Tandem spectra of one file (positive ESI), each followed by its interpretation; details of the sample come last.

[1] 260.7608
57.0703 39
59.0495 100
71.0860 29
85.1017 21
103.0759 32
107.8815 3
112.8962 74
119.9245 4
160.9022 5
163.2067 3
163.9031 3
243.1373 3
Formula: undetermined. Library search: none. The spectrum may be mixed. Elutes at 20.4 min. Collision energy 35.

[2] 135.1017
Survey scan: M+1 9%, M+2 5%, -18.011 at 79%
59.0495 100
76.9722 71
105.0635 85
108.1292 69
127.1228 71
Ion C6H15O3+, likely [M+H]+ of C6H14O3; structure open. Some main peaks are unassigned, so the spectrum may be mixed. Elutes at 20.5 min. Collision energy 35.

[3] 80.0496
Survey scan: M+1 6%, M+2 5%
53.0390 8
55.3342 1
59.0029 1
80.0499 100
Ion formula C5H6N+; adduct and structure open. This scan alone may not settle the call. Elutes at 20.7 min. Collision energy 35.
Peaks:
  m/z 80.0499 C5H6N+ precursor
  m/z 53.0390 C4H5+

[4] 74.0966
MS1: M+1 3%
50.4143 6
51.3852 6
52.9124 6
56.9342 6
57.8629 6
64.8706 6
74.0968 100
Tentative composition C4H12N+. This scan alone may not settle the call. Elutes at 20.4 min. Collision energy 35.

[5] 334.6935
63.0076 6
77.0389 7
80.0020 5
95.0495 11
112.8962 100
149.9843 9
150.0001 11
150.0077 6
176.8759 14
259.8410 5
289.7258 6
Reads as inorganic or metal-containing ion. Elutes at 20.6 min. Collision energy 35.

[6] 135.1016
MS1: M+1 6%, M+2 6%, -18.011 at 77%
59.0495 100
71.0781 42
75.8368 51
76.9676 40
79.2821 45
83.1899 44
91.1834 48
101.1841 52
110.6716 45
Ion C6H15O3+, likely [M+H]+ of C6H14O3; structure open. Some main peaks are unassigned, so the spectrum may be mixed. Elutes at 20.7 min. Collision energy 35.

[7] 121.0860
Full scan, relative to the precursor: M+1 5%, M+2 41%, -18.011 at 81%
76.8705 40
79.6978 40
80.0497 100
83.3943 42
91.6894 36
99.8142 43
Tentative composition C5H13O3+. This scan alone may not settle the call. Some main peaks are unassigned, so the spectrum may be mixed. Elutes at 20.4 min. Collision energy 35.

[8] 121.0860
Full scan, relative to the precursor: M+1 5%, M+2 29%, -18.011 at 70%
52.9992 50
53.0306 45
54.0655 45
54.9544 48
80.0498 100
Tentative composition C5H13O3+. Some main peaks are unassigned, so the spectrum may be mixed. Elutes at 20.5 min. Collision energy 35.

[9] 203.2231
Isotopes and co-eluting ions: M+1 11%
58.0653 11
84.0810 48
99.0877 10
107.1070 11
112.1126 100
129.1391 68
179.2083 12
Best structure, with high confidence: Spermine, NCCCNCCCCNCCCN (C10H26N4, [M+H]+). Elutes at 20.6 min. Collision energy 35.

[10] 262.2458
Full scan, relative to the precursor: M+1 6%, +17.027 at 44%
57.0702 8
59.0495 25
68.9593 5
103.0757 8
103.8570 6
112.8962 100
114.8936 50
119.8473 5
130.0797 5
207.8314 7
Ion formula C15H33O3+; adduct and structure open. What was isolated is the M+1 isotope of that ion. Elutes at 20.4 min. Collision energy 35.

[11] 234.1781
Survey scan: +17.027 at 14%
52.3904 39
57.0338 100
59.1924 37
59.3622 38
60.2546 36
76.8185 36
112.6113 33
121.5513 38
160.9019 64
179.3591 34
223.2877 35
Ion formula C12H25O4+; adduct and structure open. What was isolated is the M+1 isotope of that ion. Elutes at 20.6 min. Collision energy 35.

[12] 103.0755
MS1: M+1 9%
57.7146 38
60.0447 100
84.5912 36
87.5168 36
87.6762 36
Ion formula C5H11O2+; adduct and structure open. This scan alone may not settle the call. Some main peaks are unassigned, so the spectrum may be mixed. Elutes at 20.5 min. Collision energy 35.

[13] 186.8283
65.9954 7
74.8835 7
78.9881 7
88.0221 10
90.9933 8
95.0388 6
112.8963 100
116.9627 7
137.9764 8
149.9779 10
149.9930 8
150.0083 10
Reads as inorganic or metal-containing ion. Elutes at 20.7 min. Collision energy 35.

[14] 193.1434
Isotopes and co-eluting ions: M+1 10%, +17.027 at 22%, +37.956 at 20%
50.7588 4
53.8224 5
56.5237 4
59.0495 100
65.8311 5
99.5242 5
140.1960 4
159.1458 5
Ion formula C9H21O4+; adduct and structure open. This scan alone may not settle the call. Elutes at 20.6 min. Collision energy 35.
Candidates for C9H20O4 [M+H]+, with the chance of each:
  0.30 2-[2-(2-hydroxypropoxy)propoxy]propan-1-ol, CC(O)COC(C)COC(C)CO
  0.03 CC(CO)OCCCOCCCO (in silico)
  0.67 not listed
Peaks:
  m/z 59.0495 C3H7O+

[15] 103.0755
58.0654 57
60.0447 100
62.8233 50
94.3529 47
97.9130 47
Ion C5H11O2+, likely [M+H]+ of C5H10O2; structure open. Some main peaks are unassigned, so the spectrum may be mixed. Elutes at 20.7 min. Collision energy 35.

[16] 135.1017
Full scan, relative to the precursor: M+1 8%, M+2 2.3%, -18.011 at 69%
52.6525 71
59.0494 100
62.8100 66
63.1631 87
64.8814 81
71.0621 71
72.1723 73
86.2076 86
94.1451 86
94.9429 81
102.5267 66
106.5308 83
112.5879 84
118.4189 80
Ion C6H15O3+, likely [M+H]+ of C6H14O3; structure open. Some main peaks are unassigned, so the spectrum may be mixed. Elutes at 20.4 min. Collision energy 35.

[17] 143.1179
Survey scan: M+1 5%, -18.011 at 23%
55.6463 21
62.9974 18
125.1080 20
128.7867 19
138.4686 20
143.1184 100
Ion formula C7H15N2O+; adduct and structure open. This scan alone may not settle the call. Elutes at 20.5 min. Collision energy 35.

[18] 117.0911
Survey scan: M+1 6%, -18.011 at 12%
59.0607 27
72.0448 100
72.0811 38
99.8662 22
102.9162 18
Ion C6H13O2+, likely [M+H]+ of C6H12O2; structure open. Some main peaks are unassigned, so the spectrum may be mixed. Elutes at 20.5 min. Collision energy 35.

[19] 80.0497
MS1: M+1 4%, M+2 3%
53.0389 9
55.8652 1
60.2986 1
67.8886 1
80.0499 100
Ion formula C5H6N+; adduct and structure open. This scan alone may not settle the call. Elutes at 20.6 min. Collision energy 35.
Peaks:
  m/z 80.0499 C5H6N+ precursor
  m/z 53.0389 C4H5+

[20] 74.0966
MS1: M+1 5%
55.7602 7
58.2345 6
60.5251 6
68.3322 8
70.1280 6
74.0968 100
Tentative composition C4H12N+. This scan alone may not settle the call. Elutes at 20.5 min. Collision energy 35.

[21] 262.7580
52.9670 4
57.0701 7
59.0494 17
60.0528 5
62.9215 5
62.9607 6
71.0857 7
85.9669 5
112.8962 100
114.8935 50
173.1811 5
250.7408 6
Reads as inorganic or metal-containing ion. This scan alone may not settle the call. The spectrum may be mixed. Elutes at 20.6 min. Collision energy 35.

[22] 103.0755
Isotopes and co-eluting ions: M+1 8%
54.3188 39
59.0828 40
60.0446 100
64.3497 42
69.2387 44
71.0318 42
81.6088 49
Ion C5H11O2+, likely [M+H]+ of C5H10O2; structure open. Some main peaks are unassigned, so the spectrum may be mixed. Elutes at 20.6 min. Collision energy 35.

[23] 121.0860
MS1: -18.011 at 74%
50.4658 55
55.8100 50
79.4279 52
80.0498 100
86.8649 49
Tentative composition C5H13O3+. This scan alone may not settle the call. Some main peaks are unassigned, so the spectrum may be mixed. Elutes at 20.6 min. Collision energy 35.

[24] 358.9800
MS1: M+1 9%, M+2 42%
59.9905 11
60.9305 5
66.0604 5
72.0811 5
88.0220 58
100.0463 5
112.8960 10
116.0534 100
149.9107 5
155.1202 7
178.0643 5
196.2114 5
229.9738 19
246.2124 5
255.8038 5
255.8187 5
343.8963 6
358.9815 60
Reads as aluminium adduct ion (AlC15H8O7S+). Elutes at 20.4 min. Collision energy 35.

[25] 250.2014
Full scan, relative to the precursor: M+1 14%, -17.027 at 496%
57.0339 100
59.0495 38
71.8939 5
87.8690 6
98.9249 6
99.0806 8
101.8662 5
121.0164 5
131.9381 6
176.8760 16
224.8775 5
Tentative composition C12H28NO4+. Elutes at 20.6 min. Collision energy 35.
Candidates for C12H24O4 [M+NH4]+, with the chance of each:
  0.31 C=CCOCC(C)OCC(C)OCC(C)O
  0.05 2-[2-(2-prop-2-enoxypropoxy)propoxy]propan-1-ol, C=CCOC(C)COC(C)COC(C)CO
  0.64 not listed
Peaks:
  m/z 99.0806 C6H11O+
  m/z 59.0495 C3H7O+
  m/z 57.0339 C3H5O+

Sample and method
Organism: Vibrio cholerae
Acquired on: Thermo Fusion Orbitrap
Strain: N16961 background
Material: bacterial cells
Method: hilic pos
This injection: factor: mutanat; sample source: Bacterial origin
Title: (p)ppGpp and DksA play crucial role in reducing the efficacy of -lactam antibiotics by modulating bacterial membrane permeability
